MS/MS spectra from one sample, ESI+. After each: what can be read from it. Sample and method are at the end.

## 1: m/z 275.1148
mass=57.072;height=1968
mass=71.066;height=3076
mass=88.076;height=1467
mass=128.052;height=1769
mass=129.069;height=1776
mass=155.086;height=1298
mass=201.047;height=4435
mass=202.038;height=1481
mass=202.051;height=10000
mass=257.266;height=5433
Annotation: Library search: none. Formula: undetermined. Small ions: 155.086 C12H11+, 88.076 C4H10NO+. RT 39.0 min.

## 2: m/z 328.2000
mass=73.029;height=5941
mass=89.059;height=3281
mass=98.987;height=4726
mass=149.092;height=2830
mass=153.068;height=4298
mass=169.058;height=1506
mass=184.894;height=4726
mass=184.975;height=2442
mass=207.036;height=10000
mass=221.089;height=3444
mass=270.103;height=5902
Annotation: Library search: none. Formula: undetermined. Small ions: 149.092 C5H13N2O3+, 89.059 C4H9O2+, 73.029 C3H5O2+. Commonly read as 89.059 (polyethylene glycol unit), though other structures fit. RT 39.0 min.

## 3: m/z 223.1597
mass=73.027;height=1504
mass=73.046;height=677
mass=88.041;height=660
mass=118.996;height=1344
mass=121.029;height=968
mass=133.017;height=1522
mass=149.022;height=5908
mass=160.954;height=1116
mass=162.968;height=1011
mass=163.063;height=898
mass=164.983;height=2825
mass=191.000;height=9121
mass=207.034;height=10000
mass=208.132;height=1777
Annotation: Reads as siloxane background ion. RT 39.1 min.

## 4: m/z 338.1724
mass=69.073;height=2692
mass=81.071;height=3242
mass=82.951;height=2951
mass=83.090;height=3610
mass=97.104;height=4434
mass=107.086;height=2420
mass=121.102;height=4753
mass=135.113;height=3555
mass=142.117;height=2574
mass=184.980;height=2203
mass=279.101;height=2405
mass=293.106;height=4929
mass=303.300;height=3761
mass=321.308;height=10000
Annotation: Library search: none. Formula: undetermined. Losses from the precursor: C3H9N to 279.101. Small ions: 135.113 C5H15N2O2+, 121.102 C9H13+, 107.086 C8H11+, 81.071 C6H9+. RT 39.1 min.

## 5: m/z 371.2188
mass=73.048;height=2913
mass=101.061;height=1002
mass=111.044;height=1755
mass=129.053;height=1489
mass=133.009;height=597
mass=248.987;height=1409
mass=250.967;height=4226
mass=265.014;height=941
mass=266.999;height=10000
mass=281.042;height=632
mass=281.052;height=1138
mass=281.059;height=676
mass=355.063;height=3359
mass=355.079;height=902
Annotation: Reads as siloxane background ion. RT 39.2 min.

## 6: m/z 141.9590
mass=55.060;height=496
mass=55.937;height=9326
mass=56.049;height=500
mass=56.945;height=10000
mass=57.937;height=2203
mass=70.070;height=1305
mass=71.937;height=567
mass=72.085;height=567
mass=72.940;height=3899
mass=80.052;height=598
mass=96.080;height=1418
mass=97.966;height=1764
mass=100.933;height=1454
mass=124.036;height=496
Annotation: Reads as inorganic or metal-containing ion. RT 39.3 min.

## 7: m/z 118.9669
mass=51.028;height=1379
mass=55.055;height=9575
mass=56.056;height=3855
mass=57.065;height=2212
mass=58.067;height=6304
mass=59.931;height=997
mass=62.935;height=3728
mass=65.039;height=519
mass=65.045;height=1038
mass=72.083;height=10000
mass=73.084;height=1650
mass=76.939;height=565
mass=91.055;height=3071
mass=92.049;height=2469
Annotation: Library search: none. Formula: undetermined. RT 39.3 min.

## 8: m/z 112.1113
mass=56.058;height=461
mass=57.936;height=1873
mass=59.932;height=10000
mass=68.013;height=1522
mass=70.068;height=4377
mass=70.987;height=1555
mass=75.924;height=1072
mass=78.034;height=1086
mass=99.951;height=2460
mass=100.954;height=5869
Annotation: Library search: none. Formula: undetermined. RT 39.3 min.

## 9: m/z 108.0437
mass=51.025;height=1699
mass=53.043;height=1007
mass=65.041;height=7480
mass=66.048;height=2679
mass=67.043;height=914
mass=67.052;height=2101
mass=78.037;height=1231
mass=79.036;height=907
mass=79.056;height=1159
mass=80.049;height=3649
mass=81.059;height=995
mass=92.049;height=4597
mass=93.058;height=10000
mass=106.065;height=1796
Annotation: Ion formula probably C6H6NO+. This spectrum alone may not be enough to confirm it. Some main peaks are unassigned, so the spectrum may be mixed. RT 39.4 min.

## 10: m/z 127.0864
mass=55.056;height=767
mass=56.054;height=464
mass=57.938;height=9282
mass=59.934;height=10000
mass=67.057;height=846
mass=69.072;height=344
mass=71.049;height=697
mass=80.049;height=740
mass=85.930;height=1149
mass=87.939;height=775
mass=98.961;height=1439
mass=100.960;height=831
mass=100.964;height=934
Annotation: Ion formula probably C6H11N2O+. Some main peaks are unassigned, so the spectrum may be mixed. RT 39.4 min.

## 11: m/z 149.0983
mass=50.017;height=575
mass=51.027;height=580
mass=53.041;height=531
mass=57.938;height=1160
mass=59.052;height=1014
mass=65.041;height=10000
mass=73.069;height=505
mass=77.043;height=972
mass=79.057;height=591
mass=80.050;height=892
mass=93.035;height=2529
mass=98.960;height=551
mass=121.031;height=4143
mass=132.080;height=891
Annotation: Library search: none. Formula: undetermined. Small ions: 93.035 C6H5O+. RT 39.5 min.

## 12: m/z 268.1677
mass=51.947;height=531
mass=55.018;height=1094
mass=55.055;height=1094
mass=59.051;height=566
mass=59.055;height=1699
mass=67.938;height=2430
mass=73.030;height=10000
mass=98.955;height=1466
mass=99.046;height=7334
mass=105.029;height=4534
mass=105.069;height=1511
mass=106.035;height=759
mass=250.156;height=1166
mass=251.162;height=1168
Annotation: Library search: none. Formula: undetermined. Small ions: 55.055 C4H7+, 55.018 C3H3O+. RT 39.5 min.

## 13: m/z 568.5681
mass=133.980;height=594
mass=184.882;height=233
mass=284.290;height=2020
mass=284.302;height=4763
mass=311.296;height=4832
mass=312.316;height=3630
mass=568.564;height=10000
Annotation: Ion formula probably C36H74NO3+. RT 39.6 min.

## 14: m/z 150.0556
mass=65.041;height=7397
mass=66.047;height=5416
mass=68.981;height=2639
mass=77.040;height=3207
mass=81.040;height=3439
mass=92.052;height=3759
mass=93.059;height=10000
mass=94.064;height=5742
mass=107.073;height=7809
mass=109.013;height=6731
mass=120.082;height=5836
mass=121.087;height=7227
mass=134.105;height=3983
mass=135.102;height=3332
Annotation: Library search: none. Formula: undetermined. RT 39.6 min.

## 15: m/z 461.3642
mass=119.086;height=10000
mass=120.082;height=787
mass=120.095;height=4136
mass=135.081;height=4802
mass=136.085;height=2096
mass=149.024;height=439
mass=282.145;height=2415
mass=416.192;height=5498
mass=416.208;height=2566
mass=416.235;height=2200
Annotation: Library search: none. Formula: undetermined. Small ions: 120.082 C8H10N+, 119.086 C9H11+. RT 39.6 min.

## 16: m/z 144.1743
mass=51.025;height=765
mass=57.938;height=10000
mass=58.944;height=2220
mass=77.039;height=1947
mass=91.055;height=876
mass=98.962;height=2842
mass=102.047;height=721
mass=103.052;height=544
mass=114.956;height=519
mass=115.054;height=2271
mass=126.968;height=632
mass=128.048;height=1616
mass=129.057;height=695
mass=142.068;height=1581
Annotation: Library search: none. Formula: undetermined. RT 39.6 min.

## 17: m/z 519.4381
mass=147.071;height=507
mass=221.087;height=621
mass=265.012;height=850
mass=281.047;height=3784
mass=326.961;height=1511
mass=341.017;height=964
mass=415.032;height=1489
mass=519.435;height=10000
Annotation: Reads as siloxane background ion. RT 39.7 min.

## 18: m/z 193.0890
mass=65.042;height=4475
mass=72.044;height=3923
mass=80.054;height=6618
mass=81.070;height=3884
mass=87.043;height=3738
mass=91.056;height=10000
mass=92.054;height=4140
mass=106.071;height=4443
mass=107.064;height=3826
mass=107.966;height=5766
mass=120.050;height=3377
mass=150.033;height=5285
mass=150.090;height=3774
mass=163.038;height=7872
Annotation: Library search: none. Formula: undetermined. RT 39.7 min.

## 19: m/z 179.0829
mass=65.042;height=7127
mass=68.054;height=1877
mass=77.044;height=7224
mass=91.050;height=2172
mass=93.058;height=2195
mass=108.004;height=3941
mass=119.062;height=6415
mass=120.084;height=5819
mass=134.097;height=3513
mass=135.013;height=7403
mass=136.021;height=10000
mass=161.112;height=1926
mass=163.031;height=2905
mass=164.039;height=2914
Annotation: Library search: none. Formula: undetermined. Losses from the precursor: C2H4O2 to 119.062. RT 39.7 min.

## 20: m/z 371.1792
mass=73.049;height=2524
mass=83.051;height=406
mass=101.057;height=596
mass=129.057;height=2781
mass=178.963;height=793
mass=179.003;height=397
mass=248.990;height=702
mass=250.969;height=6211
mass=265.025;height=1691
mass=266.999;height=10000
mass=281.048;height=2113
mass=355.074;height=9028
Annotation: Reads as siloxane background ion. RT 39.7 min.

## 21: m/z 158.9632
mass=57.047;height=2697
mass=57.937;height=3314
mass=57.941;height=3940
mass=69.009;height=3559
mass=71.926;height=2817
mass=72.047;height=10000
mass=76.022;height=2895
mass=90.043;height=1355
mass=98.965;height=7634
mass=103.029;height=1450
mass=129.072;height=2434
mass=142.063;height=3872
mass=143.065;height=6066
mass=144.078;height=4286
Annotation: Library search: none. Formula: undetermined. RT 39.7 min.

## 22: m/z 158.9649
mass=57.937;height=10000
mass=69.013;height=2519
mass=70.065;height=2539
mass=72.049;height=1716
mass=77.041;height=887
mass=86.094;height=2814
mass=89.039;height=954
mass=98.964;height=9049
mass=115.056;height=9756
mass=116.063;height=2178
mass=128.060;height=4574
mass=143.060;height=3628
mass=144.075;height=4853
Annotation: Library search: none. Formula: undetermined. RT 39.8 min.

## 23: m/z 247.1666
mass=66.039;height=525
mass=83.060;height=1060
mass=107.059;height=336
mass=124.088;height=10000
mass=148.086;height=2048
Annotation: Ion formula probably C12H19N6+. RT 39.9 min.
Fragment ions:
  124.088 C6H10N3+
  83.060 C4H7N2+

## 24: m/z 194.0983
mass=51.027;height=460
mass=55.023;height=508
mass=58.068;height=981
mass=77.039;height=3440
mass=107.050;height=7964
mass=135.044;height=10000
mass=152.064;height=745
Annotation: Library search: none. Formula: undetermined. RT 40.0 min.

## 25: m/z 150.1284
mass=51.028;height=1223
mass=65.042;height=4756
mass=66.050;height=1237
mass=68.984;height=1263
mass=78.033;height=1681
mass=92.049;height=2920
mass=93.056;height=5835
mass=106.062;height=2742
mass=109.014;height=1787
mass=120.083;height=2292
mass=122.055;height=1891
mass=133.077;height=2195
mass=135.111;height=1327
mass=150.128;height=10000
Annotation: Ion formula probably C10H16N+. RT 40.0 min.

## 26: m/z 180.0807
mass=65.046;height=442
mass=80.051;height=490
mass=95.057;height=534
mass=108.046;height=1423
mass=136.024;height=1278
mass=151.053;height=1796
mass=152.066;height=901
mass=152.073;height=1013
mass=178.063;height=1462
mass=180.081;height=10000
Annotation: Composition C13H10N+; not identified further. RT 40.0 min.

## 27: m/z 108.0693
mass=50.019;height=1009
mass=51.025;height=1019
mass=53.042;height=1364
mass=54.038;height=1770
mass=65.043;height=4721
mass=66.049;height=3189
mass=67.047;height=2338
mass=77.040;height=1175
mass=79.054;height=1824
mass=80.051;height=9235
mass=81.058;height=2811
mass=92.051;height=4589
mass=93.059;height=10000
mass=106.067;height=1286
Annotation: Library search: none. Formula: undetermined. Losses from the precursor: HCN to 81.058, 3 H2O to 54.038. Small ions: 80.051 C5H6N+. RT 40.0 min.

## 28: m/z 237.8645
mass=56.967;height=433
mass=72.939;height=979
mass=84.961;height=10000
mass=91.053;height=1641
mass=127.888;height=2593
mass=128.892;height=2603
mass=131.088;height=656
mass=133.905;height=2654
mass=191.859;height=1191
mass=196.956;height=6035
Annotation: Reads as inorganic or metal-containing ion. This scan alone may not settle the call. RT 40.3 min.

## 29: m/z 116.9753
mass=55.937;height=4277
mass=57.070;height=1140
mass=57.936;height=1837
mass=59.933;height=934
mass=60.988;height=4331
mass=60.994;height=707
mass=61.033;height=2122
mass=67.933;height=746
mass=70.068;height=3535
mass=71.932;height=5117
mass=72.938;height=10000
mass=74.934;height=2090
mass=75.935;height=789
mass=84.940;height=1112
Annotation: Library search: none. Formula: undetermined. RT 40.3 min.

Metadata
Source given for the study: vinegar
Instrument: Agilent 5977B,  TripleTOF5600
Run details: material: commercial vinegar
Dataset: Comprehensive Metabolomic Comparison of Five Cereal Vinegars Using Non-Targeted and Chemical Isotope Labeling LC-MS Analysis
